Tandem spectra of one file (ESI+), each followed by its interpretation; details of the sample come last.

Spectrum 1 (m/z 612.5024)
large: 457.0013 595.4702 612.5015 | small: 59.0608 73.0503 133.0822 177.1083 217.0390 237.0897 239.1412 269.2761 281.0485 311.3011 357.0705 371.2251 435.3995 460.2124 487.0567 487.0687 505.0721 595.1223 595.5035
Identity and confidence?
Best ion formula, uncertain: C32H70NO9+. A better scan would help confirm this. RT 206 s.

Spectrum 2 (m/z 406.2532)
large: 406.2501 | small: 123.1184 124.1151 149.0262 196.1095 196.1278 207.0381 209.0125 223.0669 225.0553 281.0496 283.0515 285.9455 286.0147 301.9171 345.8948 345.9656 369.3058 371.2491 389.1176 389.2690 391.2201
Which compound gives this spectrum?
No formula scored well. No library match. RT 219 s.

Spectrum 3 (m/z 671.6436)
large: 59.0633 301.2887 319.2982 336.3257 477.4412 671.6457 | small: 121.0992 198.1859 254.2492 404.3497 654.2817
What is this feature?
A weak lead: FA 22:2 amide, C22H41NO, [2M+H]+. Another ion of the same compound would help confirm this. RT 235 s.
Peaks:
- m/z 671.6457 C44H83N2O2+ (precursor)
- m/z 477.4412 C30H57N2O2+
- m/z 336.3257 C22H42NO+
- m/z 301.2887 C22H37+
- m/z 198.1859 C12H24NO+

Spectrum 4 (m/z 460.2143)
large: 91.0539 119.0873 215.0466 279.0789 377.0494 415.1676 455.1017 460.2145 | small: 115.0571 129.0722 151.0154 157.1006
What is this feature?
Small ions: 157.1006 C12H13+, 91.0539 C7H7+. Commonly read as 91.0539 (benzyl or tropylium), though other structures fit. No formula scored well. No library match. RT 246 s.

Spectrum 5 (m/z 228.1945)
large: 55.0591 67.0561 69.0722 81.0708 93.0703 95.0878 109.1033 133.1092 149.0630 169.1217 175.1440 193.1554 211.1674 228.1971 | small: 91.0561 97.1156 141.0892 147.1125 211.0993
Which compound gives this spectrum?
Best ion formula, uncertain: C13H26NO2+. A better scan would help confirm this. RT 269 s.

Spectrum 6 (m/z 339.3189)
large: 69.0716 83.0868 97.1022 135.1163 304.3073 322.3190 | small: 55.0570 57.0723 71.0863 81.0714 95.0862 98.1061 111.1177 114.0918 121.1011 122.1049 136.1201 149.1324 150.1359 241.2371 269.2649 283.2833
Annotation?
Small ions: 135.1163 C10H15+, 121.1011 C9H13+, 114.0918 C6H12NO+, 111.1177 C8H15+, 95.0862 C7H11+, 71.0863 C5H11+. No formula scored well. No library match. RT 274 s.

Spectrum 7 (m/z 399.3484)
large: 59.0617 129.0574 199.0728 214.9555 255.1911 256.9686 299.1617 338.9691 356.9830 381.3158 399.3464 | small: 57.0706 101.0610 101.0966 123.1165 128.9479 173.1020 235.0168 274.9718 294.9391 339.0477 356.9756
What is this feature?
Small ions: 101.0966 C6H13O+, 57.0706 C4H9+. No formula scored well. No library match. RT 305 s.

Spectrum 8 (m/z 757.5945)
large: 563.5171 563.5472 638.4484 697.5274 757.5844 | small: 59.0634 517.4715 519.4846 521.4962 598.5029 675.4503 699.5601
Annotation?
Best ion formula, uncertain: C46H78N4NaO3+. RT 307 s.
Peaks:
- m/z 697.5274 C44H70N2NaO3+ loss of C2H8N2
- m/z 563.5472 C34H72N2NaO2+
- m/z 519.4846 C31H64N2NaO2+

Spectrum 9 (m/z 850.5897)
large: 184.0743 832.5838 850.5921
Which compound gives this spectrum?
A weak lead: PC 40:6;O, C48H84NO9P, [M+H]+. A better scan would help confirm this. RT 307 s.
Peaks:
- m/z 850.5921 C48H85NO9P+ (precursor)
- m/z 832.5838 C48H83NO8P+ loss of H2O
- m/z 184.0743 C5H15NO4P+

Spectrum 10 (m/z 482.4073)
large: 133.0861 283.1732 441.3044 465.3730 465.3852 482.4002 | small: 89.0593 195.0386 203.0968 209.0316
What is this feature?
Small ions: 133.0861 C6H13O3+, 89.0593 C4H9O2+. Commonly read as 133.0861 (polyethylene glycol unit), though other structures fit. No formula scored well. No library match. RT 310 s.

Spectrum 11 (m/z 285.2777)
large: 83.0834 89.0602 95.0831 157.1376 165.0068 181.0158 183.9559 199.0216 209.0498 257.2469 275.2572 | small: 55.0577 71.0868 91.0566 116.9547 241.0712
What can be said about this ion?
Mass differences fit C2H4 to 257.2469. Small ions: 89.0602 C4H9O2+. No formula scored well. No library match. RT 316 s.

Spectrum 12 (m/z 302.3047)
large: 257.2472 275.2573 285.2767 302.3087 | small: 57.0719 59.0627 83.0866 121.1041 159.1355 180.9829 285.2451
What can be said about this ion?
Best ion formula, uncertain: C18H40NO2+. Another ion of the same compound would help confirm this. RT 316 s.

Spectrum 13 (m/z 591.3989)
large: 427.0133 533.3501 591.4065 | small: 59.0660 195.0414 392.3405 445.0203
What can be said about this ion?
Tentative formulas, best first: C33H55N2O7+, score 0.11. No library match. RT 316 s.

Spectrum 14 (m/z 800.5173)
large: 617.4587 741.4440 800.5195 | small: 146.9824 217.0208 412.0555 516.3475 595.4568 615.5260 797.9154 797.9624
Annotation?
A weak lead: PC 36:6, C44H76NO8P, [M+Na]+. A better scan would help confirm this. RT 327 s.
Peaks:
- m/z 800.5195 C44H76NNaO8P+ (precursor)
- m/z 741.4440 C41H67NaO8P+ loss of C3H9N
- m/z 617.4587 C41H61O4+
- m/z 146.9824 C2H5NaO4P+

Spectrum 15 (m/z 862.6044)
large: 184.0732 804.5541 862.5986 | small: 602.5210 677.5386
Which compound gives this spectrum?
Best ion formula, uncertain: C46H86NO13+. What was isolated is the M+2 isotope of that ion. RT 334 s.

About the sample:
Species: Mus musculus
Health: control
Method: positive ion mode
Genotype: db/m control
Material: Retina
Data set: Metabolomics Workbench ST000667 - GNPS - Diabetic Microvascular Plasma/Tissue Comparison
